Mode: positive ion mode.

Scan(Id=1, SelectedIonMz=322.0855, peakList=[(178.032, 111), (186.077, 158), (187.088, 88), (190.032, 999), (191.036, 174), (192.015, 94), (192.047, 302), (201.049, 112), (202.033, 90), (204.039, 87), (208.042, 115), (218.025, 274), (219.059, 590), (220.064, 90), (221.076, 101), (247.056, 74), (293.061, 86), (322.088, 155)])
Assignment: Best ion formula, uncertain: C14H16N3O4S+. Elutes at 159 s.

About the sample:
Organism or sample type: Homo sapiens
MS platform: maXis
Run details: material: plasma
Study: S aureus infection biomarkers
